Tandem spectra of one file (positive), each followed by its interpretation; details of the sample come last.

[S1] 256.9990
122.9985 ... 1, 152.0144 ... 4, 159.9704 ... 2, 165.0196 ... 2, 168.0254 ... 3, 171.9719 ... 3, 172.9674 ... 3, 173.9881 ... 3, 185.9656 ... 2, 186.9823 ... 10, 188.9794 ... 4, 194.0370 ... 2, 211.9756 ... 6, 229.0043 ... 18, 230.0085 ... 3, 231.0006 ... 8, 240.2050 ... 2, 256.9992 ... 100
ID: Losses from the precursor: CO to 229.0043. tR 3.1 min.

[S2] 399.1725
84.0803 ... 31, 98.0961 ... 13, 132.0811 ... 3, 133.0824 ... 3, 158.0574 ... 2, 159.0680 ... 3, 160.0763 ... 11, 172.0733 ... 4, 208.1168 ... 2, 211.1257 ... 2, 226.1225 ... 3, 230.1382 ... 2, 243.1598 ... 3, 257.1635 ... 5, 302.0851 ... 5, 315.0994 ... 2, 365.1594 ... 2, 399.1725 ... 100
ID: Low-mass fragments fit 132.0811 C9H10N+, 98.0961 C6H12N+, 84.0803 C5H10N+. Often a marker: 84.0803 (lysine or pipecolate immonium); isomers are possible. tR 3.2 min.

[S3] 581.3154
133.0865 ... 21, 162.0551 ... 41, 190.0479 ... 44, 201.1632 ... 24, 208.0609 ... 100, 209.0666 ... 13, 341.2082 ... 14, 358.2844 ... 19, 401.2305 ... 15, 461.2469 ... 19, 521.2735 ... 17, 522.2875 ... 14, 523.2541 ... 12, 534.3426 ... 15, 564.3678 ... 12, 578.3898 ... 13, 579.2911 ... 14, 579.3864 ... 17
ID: No confident match or formula. tR 5.8 min.

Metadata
Organism or sample type: Homo sapiens
Acquired on: maXis impact HD
Sample: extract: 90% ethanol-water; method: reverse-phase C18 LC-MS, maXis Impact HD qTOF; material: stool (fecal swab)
Dataset: American Gut Phase 1 - Metabolomics
